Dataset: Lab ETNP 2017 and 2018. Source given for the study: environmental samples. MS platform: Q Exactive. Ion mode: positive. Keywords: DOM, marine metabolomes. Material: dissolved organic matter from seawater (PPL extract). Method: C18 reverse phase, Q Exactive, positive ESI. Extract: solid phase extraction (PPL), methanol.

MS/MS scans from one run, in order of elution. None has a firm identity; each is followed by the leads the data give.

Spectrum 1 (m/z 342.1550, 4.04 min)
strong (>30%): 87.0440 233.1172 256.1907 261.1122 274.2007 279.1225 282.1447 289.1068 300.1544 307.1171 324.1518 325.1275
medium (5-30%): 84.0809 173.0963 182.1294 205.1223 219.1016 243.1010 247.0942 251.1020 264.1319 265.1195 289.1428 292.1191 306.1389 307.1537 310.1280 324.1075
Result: Neutral losses: NH3 to 325.1275, CH4O to 310.1280, H2O + NH3 to 307.1171. Small ions: 87.0440 C4H7O2+, 84.0809 C5H10N+. Often a marker: 84.0809 (lysine or pipecolate immonium); isomers are possible. Formula: undetermined. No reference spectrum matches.

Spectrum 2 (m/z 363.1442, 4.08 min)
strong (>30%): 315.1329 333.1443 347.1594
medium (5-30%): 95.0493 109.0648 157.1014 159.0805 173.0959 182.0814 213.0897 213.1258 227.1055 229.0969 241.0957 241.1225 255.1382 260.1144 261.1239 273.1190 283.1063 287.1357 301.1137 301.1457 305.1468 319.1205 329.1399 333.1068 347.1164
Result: Ion C19H23O7+, likely [M+H]+ of C19H22O7; structure open. Much of the strong signal is not assigned to this ion.

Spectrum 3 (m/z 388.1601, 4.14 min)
strong (>30%): 137.0595 [C8H9O2+] 208.0968 [C11H14NO3+] 226.1076 [C11H16NO4+] 247.0963 [C14H15O4+] 261.1119 [C15H17O4+] 275.0912 [C15H15O5+] 289.1067 [C16H17O5+ (loss of CH9NO4)] 293.1017 [C15H17O6+ (loss of C2H9NO3)] 307.1169 [C16H19O6+ (loss of CH7NO3)] 325.1277 [C16H21O7+ (loss of CH5NO2)] 335.1120 [C17H19O7+ (loss of 2 H2O + NH3)] 335.1488 353.1228 [C17H21O8+ (loss of H2O + NH3)] 353.1599 371.1327 [C17H23O9+ (loss of NH3)]
medium (5-30%): 201.0913 [C13H13O2+] 219.1016 [C13H15O3+] 229.0860 [C14H13O3+] 243.1017 [C15H15O3+] 257.0809 [C15H13O4+] 265.1068 [C14H17O5+] 279.1221 [C15H19O5+] 289.1427 307.1532 311.1118 [C15H19O7+ (loss of C2H7NO2)] 317.1017 [C17H17O6+ (loss of H9NO3)] 317.1385 321.0967 [C16H17O7+ (loss of CH9NO2)]
Result: The ion is C17H26NO9+. A better scan would help confirm this.

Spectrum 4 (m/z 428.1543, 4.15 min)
strong (>30%): 87.0441 [C4H7O2+] 97.0284 [C5H5O2+] 101.0598 [C5H9O2+] 105.0547 [C4H9O3+] 111.0440 [C6H7O2+] 329.1383 347.1121 [C18H19O7+ (loss of CH7NO3)] 347.1498 357.1338 365.1213 375.1062 [C19H19O8+ (loss of 2 H2O + NH3)] 375.1448 393.1167 [C19H21O9+ (loss of H2O + NH3)] 393.1560 410.2678 411.1278 [C19H23O10+ (loss of NH3)] 411.1673
medium (5-30%): 99.0440 [C5H7O2+] 227.1064 [C15H15O2+] 273.1115 [C16H17O4+] 287.1276 [C17H19O4+] 301.1064 [C17H17O5+] 301.1429 [C18H21O4+] 315.1218 [C18H19O5+] 319.1172 [C17H19O6+] 329.1015 [C18H17O6+ (loss of CH9NO4)] 333.1011 333.1308
Result: Ion C19H26NO10+, likely [M+NH4]+ of C19H22O10; structure open.

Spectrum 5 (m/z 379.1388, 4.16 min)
strong (>30%): 315.1237 [C18H19O5+ (loss of CH2O2 + H2O)] 347.1226 361.1330 361.1728 379.1431 [precursor]
medium (5-30%): 95.0491 [C6H7O+] 101.0597 [C5H9O2+] 107.0491 [C7H7O+] 109.0647 [C7H9O+] 137.0599 [C8H9O2+] 147.0804 [C10H11O+] 157.1012 159.0804 [C11H11O+] 173.0956 [C12H13O+] 195.1165 [C15H15+] 213.0914 [C14H13O2+] 227.1065 [C15H15O2+] 241.1216 [C16H17O2+] 255.1021 [C16H15O3+] 269.1172 [C17H17O3+] 287.1288 [C17H19O4+ (loss of C2H4O4)] 297.1114 [C18H17O4+ (loss of CH6O4)] 301.1088 319.1215 333.1357 343.1171 [C19H19O6+ (loss of 2 H2O)] 343.1550 347.1616
Result: Tentative composition C19H23O8+.

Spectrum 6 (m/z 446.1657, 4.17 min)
strong (>30%): 95.0491 [C6H7O+] 175.0759 [C11H11O2+] 259.0978 273.1115 [C16H17O4+] 287.0912 [C16H15O5+] 301.1069 [C17H17O5+] 305.1013 [C16H17O6+] 315.0919 [C10H19O11+] 315.1227 [C18H19O5+] 319.1173 [C17H19O6+] 329.1382 333.0968 [C17H17O7+] 347.1118 [C18H19O7+ (loss of CH9NO4)] 347.1493 351.1074 [C17H19O8+ (loss of C2H9NO3)] 357.1338 361.0907 [C18H17O8+ (loss of CH11NO3)] 365.1230 [C18H21O8+ (loss of CH7NO3)] 365.1606 375.1024 375.1458 379.0984 383.1330 [C18H23O9+ (loss of CH5NO2)] 393.1102 393.1608 411.1208 411.1686 429.1286
Result: Tentative composition C19H28NO11+.

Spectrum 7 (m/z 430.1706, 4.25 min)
strong (>30%): 289.1067 [C16H17O5+] 317.1019 [C17H17O6+] 331.1170 [C18H19O6+ (loss of CH9NO4)] 335.1125 [C17H19O7+ (loss of C2H9NO3)] 349.1281 [C18H21O7+ (loss of CH7NO3)] 367.1387 [C18H23O8+ (loss of CH5NO2)] 377.1223 [C19H21O8+ (loss of 2 H2O + NH3)] 377.1606 395.1317 413.1416
medium (5-30%): 201.0909 [C13H13O2+] 227.1072 [C15H15O2+] 229.0863 [C14H13O3+] 243.1019 257.1174 [C16H17O3+] 261.1117 [C15H17O4+] 271.0963 [C16H15O4+] 275.0918 285.1116 [C17H17O4+] 303.1223 [C17H19O5+] 317.1386 [C18H21O5+] 321.1331 [C17H21O6+] 331.1537 353.1238 [C17H21O8+ (loss of C2H7NO2)] 359.1110 359.1494 363.1060 [C18H19O8+ (loss of CH9NO2)] 395.1718
Result: Ion C19H28NO10+, likely [M+NH4]+ of C19H24O10; structure open.

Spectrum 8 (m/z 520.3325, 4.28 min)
strong (>30%): 89.0597 [C4H9O2+ (*CCOCCO)] 133.0858
medium (5-30%): 87.0442 [C4H7O2+] 95.0492 [C6H7O+] 125.0600 [C7H9O2+] 151.0754 [C9H11O2+] 153.0548 [C8H9O3+] 167.0706 [C9H11O3+] 177.1124 [C8H17O4+ (*CCOCCOCCOCCO)] 421.1490 447.3475 503.3062 [C22H47O12+ (loss of NH3)]
weak (<5%): 83.0492 [C5H7O+] 93.0698 99.0439 109.0649 [C7H9O+] 111.0438 121.0645 127.0389 133.0647 137.0594 141.0542 147.0802 [C10H11O+] 205.0866 361.1284 371.1103 407.1325 449.1376
Result: [M+NH4]+ of C22H46O12, probably undecaethylene glycol, OCCOCCOCCOCCOCCOCCOCCOCCOCCOCCOCCO. Likely class: Organooxygen compounds.
Ranked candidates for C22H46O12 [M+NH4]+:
- 0.90 undecaethylene glycol, OCCOCCOCCOCCOCCOCCOCCOCCOCCOCCOCCO
- 0.10 not listed

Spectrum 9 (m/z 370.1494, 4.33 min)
strong (>30%): 261.1121 [C15H17O4+] 271.1313 289.1068 [C16H17O5+ (loss of CH7NO3)] 289.1428 307.1172 [C16H19O6+ (loss of CH5NO2)] 317.1013 [C17H17O6+ (loss of 2 H2O + NH3)] 317.1382 320.1132 [C16H18NO6+ (loss of CH6O2)] 335.1119 [C17H19O7+ (loss of H2O + NH3)] 335.1490 338.1238 [C16H20NO7+ (loss of CH4O)] 352.1404 [C17H22NO7+ (loss of H2O)] 353.1232 [C17H21O8+ (loss of NH3)] 353.1601 370.1508 [precursor]
medium (5-30%): 201.0908 [C13H13O2+] 215.1068 [C14H15O2+] 229.0871 229.1221 [C15H17O2+] 243.1015 [C15H15O3+] 243.1378 [C16H19O2+] 245.1168 [C15H17O3+] 271.1008 275.0898 275.1279 [C16H19O4+ (loss of CH5NO4)] 292.1186 [C15H18NO5+ (loss of C2H6O3)] 299.1275 307.1538
Result: The ion is C17H24NO8+.

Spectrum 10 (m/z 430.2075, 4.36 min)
strong (>30%): 285.1118 [C17H17O4+] 289.1067 303.1224 [C17H19O5+] 317.1016 [C17H17O6+] 331.1171 [C18H19O6+ (loss of C2H13NO3)] 331.1540 [C19H23O5+ (loss of CH9NO4)] 335.1120 [C17H19O7+ (loss of C3H13NO2)] 349.1280 [C18H21O7+ (loss of C2H11NO2)] 359.1116 363.1075 367.1390 [C18H23O8+ (loss of C2H9NO)] 377.1222 377.1606 [C20H25O7+ (loss of 2 H2O + NH3)] 395.1314 413.1400
medium (5-30%): 215.1067 [C14H15O2+] 229.0869 [C14H13O3+] 243.1017 257.1171 261.1118 271.0964 275.1278 313.1435 [C19H21O4+] 317.1383 [C18H21O5+] 321.1330 [C17H21O6+] 359.1497 [C20H23O6+ (loss of H9NO3)] 381.1174 395.1715 [C20H27O8+ (loss of H2O + NH3)]
Result: Ion C20H32NO9+, likely [M+NH4]+ of C20H28O9; structure open.

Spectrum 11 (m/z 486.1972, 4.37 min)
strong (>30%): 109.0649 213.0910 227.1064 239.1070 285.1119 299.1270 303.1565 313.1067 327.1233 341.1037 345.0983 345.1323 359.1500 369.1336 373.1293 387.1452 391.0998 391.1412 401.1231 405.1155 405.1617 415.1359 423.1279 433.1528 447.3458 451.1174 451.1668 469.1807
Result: The ion is C22H32NO11+.

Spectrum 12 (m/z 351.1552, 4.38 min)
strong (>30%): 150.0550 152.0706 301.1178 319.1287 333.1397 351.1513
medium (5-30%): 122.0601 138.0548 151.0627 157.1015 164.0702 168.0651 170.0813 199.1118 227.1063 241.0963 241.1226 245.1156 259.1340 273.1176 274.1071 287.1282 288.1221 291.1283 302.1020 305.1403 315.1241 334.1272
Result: Neutral losses: CH4O to 319.1287. Small ions: 170.0813 C8H12NO3+, 152.0706 C8H10NO2+, 138.0548 C7H8NO2+, 122.0601 C7H8NO+. Formula: undetermined. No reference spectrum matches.

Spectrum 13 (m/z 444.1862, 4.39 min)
strong (>30%): 257.1167 285.1118 [C17H17O4+] 299.1271 [C18H19O4+] 303.1220 [C17H19O5+] 317.1382 [C18H21O5+] 327.1224 [C19H19O5+] 331.1172 [C18H19O6+] 345.1334 [C19H21O6+ (loss of CH9NO4)] 349.1281 [C18H21O7+ (loss of C2H9NO3)] 363.1442 [C19H23O7+ (loss of CH7NO3)] 373.1248 377.1235 [C19H21O8+ (loss of CH9NO2)] 381.1579 391.1382 [C20H23O8+ (loss of 2 H2O + NH3)] 409.1089 409.1526 427.1647
medium (5-30%): 215.1066 [C14H15O2+] 243.1020 [C15H15O3+] 271.0962 289.1076 313.1064 [C18H17O5+] 317.1015 [C17H17O6+] 335.1128 [C17H19O7+] 363.1063 [C18H19O8+ (loss of C2H11NO2)] 373.1694 381.1130 391.1774
Result: Ion C20H30NO10+, likely [M+NH4]+ of C20H26O10; structure open.

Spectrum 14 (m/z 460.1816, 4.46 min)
strong (>30%): 151.0754 [C9H11O2+] 210.1130 [C11H16NO3+] 227.1071 [C15H15O2+] 231.1018 [C14H15O3+] 245.1169 [C15H17O3+] 259.0952 287.0968 [C9H19O10+] 287.1280 [C17H19O4+] 301.1072 [C17H17O5+] 305.1020 315.1229 [C18H19O5+] 319.1178 [C17H19O6+] 329.1017 [C18H17O6+] 333.0967 [C17H17O7+] 333.1331 [C18H21O6+] 343.1175 [C19H19O6+] 347.1130 [C18H19O7+] 361.1280 [C19H21O7+ (loss of CH9NO4)] 361.1652 365.1240 [C18H21O8+ (loss of C2H9NO3)] 375.1058 379.1391 [C19H23O8+ (loss of CH7NO3)] 389.1169 393.1164 397.1517 407.1284 407.1726 425.1424
Result: The ion is C20H30NO11+.

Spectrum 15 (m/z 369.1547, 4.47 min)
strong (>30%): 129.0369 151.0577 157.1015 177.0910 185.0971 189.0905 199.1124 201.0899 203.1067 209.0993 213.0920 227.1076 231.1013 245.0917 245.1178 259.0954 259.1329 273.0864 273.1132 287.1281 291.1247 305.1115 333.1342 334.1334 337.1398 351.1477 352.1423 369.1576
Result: Tentative composition C18H25O8+. This ion alone may not settle the call.

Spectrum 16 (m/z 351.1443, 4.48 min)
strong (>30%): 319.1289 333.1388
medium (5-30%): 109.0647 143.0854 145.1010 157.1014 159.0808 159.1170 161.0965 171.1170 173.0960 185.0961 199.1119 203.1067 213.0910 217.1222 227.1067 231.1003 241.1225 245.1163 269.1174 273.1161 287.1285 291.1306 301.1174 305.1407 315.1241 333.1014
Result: Neutral losses: 2 H2O to 315.1241, CH2O2 + H2O to 287.1285. Small ions: 171.1170 C13H15+, 159.1170 C12H15+, 143.0854 C11H11+, 109.0647 C7H9O+. Formula: undetermined. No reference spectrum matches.

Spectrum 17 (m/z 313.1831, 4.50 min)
strong (>30%): 141.0369 [C7H9OS+] 157.0320 [C7H9O2S+] 295.1731 [C17H27O2S+ (loss of H2O)] 313.1839 [precursor]
medium (5-30%): 81.0701 [C6H9+] 93.0699 [C7H9+] 95.0856 [C7H11+] 97.0107 [C5H5S+] 105.0700 [C8H9+] 107.0856 [C8H11+] 109.1012 [C8H13+] 111.0264 [C6H7S+] 113.0419 [C6H9S+] 119.0856 [C9H11+] 121.1012 [C9H13+] 123.1168 [C9H15+] 131.0855 [C10H11+] 133.1012 145.1012 159.0474 [C7H11O2S+] 175.0755 189.0908 203.1069 217.0863 227.1099 [C12H19O2S+ (loss of C5H10O)] 235.0959 249.1118 295.1175
Result: Tentative composition C17H29O3S+. A better scan would help confirm this.

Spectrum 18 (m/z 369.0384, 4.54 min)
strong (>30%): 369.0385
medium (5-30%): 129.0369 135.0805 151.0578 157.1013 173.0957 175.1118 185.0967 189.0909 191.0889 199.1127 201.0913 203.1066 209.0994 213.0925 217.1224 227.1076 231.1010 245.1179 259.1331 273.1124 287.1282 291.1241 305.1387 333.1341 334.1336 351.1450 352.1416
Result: Ranked ion formulas (unconfirmed): C16H18O4PS2+ 0.38. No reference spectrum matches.

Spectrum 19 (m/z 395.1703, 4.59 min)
strong (>30%): 95.0492 [C6H7O+] 173.0959 [C12H13O+] 199.1120 [C14H15O+] 211.1119 [C15H15O+] 215.1077 225.1274 [C16H17O+] 227.1068 [C15H15O2+] 229.0867 [C14H13O3+] 229.1228 [C15H17O2+] 243.1013 [C15H15O3+] 253.1227 [C17H17O2+] 257.1175 [C16H17O3+] 271.0995 271.1308 285.1126 [C17H17O4+] 299.1277 [C18H19O4+ (loss of C2H8O4)] 303.1249 313.1436 [C19H21O4+ (loss of CH6O4)] 317.1414 331.1198 331.1550 [C19H23O5+ (loss of CH2O2 + H2O)] 359.1091 359.1505 363.1548 377.1168 377.1666 378.1583 395.1742 [precursor]
Result: Ion C20H27O8+, likely [M+H]+ of C20H26O8; structure open.
